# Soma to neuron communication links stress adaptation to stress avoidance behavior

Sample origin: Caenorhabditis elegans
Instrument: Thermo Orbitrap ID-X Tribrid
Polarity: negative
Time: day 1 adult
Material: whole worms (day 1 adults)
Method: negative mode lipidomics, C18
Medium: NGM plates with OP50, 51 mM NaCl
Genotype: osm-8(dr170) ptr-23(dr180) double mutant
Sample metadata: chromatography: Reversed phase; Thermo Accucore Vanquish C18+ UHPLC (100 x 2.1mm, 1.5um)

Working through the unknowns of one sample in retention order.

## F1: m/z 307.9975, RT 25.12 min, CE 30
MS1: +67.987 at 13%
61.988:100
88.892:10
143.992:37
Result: Reads as salt cluster ion (C6H9NO9Na3-). Estimated probability 0.97.

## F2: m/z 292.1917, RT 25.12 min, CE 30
59.014:64 <C2H3O2->
61.988:100
128.036:19 <C5H6NO3- (C12H20 lost)>
193.160:36 <C13H21O- (C4H5NO2 lost)>
248.203:51 <C16H26NO- (CO2 lost)>
Result: Tentative composition C17H26NO3-. This ion alone may not settle the call. Estimated probability 0.71. The spectrum may be mixed.

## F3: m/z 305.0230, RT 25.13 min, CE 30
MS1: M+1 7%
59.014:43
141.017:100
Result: Reads as salt cluster ion (C8H12O8Na3-). Estimated probability 0.97.

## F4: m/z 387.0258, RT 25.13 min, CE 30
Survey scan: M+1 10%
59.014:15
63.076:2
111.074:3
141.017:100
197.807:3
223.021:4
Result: Reads as salt cluster ion (C10H15O10Na4-). Estimated probability 0.89.

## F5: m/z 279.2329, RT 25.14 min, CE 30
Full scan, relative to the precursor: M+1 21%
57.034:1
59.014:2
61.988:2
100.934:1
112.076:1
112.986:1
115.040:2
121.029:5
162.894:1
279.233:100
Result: Ion formula C18H31O2-; adduct and structure open.

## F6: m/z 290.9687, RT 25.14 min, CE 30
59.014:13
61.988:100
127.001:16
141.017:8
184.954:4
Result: Formula candidates: C8H5Cl2N4O4- 0.09.

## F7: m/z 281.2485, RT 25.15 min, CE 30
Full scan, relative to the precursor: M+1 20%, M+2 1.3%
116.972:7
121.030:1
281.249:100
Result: Tentative composition C18H33O2-. This scan alone may not settle the call.

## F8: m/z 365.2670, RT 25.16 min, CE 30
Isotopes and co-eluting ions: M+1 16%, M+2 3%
59.014:10 <C2H3O2->
118.969:10
119.947:17
283.235:3
283.264:100 <C18H35O2- (C2H3NaO2 lost)>
304.861:5
306.971:8
360.440:4
365.268:17 <C20H38NaO4- (precursor)>
Result: Tentative composition C20H38NaO4-. This ion alone may not settle the call. Estimated probability 0.87.

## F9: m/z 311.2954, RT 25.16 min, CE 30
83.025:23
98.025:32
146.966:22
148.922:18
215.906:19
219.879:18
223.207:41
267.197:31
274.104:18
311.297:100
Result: C20H39O2-; most likely C20H40O2 as [M-H]-. No structure assigned. The spectrum may be mixed.

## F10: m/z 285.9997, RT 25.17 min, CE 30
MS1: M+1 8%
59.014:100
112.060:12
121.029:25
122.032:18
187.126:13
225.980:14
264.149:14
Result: Precursor loses C2H4O2 to 225.980.

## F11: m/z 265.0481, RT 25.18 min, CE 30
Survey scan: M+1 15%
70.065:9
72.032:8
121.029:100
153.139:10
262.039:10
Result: Formula candidates: C9H14O7P- 0.80. The first would be C9H15O7P as [M-H]-.

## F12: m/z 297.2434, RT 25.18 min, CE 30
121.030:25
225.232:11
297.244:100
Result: Ion formula C18H33O3-; adduct and structure open. This scan alone may not settle the call. The spectrum may be mixed.

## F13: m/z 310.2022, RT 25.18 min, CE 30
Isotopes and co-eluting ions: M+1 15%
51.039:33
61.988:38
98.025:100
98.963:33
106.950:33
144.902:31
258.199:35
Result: Tentative composition C17H28NO4-. This scan alone may not settle the call. Some main peaks are unassigned, so the spectrum may be mixed.

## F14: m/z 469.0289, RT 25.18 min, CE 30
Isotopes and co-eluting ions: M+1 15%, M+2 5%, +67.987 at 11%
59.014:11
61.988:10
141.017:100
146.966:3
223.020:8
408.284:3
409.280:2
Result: Reads as salt cluster ion (C12H18O12Na5-). Estimated probability 0.92.

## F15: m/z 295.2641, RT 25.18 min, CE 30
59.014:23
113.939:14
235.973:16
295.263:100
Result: Tentative composition C19H35O2-. The spectrum may be mixed.

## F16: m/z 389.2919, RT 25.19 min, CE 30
59.014:100 <C2H3O2->
61.988:3
143.991:6
Result: Ion formula C21H41O6-; adduct and structure open. This scan alone may not settle the call. Estimated probability 0.91. The spectrum may be mixed.

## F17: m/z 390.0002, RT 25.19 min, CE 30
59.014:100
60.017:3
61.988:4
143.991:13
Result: Reads as salt cluster ion (C8H12NO11Na4-). Estimated probability 0.97. The spectrum may be mixed.

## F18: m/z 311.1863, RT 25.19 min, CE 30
83.025:37
87.067:26
126.057:30
223.207:100 <C15H27O- (C2O4 lost)>
Result: Ion formula C17H27O5-; adduct and structure open. This scan alone may not settle the call. Estimated probability 0.93. The spectrum may be mixed.

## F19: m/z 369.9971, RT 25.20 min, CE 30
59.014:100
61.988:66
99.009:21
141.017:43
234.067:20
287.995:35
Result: Reads as magnesium adduct ion (MgC16H9NO6Cl-). Estimated probability 0.51. The spectrum may be mixed.

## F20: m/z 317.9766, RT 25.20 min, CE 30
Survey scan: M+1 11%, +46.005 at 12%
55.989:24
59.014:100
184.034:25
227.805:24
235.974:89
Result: Reads as salt cluster ion (C6H11NO8PNaK-). This scan alone may not settle the call. Estimated probability 0.93.

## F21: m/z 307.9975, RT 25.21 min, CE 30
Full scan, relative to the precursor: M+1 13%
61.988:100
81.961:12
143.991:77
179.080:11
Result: Reads as salt cluster ion (C6H9NO9Na3-). This scan alone may not settle the call. Estimated probability 0.93.

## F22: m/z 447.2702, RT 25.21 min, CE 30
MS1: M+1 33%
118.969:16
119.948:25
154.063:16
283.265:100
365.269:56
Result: Formula candidates: C19H39ClF3N4O2- 0.17.

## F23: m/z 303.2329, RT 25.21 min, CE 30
59.014:77 <C2H3O2->
77.022:33
121.030:51 <C7H5O2- (C13H26 lost)>
303.234:100 <C20H31O2- (precursor)>
Result: Tentative composition C20H31O2-. This scan alone may not settle the call. Estimated probability 0.84. The spectrum may be mixed.

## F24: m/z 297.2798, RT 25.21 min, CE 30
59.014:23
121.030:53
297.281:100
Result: Ion formula C19H37O2-; adduct and structure open. The spectrum may be mixed.

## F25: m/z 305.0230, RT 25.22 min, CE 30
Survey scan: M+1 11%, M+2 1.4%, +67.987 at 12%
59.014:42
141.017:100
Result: Reads as salt cluster ion (C8H12O8Na3-). Estimated probability 0.97.

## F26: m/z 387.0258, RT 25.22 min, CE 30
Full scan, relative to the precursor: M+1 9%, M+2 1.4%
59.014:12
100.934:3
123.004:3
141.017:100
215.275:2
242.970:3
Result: Reads as salt cluster ion (C10H15O10Na4-). Estimated probability 0.86.

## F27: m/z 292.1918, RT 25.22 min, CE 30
57.019:20
59.014:60 <C2H3O2->
61.988:100
193.161:45 <C13H21O- (C4H5NO2 lost)>
248.203:61 <C16H26NO- (CO2 lost)>
249.187:28 <C16H25O2- (HNCO lost)>
Result: Tentative composition C17H26NO3-. This ion alone may not settle the call. Estimated probability 0.64. The spectrum may be mixed.

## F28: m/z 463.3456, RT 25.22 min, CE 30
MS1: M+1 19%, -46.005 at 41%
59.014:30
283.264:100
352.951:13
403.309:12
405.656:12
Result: Formula candidates: C25H51O5S- 0.15.

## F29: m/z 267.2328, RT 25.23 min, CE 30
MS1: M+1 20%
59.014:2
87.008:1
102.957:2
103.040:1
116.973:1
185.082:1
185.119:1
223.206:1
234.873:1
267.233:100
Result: Tentative composition C17H31O2-.

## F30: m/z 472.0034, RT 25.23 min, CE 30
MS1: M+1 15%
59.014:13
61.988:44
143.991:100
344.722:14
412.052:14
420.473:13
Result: Reads as salt cluster ion (C10H15NO13Na5-). Estimated probability 0.53.

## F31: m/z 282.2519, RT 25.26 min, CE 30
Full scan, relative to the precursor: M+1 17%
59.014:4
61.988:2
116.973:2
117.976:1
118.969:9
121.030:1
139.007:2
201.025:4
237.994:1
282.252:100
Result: Tentative composition C18H33O2-. The selected precursor is its M+1 isotope peak.

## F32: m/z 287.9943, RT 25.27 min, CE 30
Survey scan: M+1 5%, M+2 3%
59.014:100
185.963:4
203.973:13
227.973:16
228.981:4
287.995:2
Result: Precursor loses C2H4O2 to 227.973. Formula candidates: C8H8N3O5P2- 0.62; C6H11NO8PS- 0.26. The first would be C8H9N3O5P2 as [M-H]-. Assuming C8H8N3O5P2-: peaks explained: 227.973 C6H4N3O3P2-, 203.973 C4H4N3O3P2-, 59.014 C2H3O2-.

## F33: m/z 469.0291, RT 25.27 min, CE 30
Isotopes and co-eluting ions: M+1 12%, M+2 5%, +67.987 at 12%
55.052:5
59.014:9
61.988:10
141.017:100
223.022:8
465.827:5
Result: Reads as salt cluster ion (C12H18O12Na5-). Estimated probability 0.92.

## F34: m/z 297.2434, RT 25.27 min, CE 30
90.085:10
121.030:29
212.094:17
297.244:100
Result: Ion formula C18H33O3-; adduct and structure open. This scan alone may not settle the call. The spectrum may be mixed.
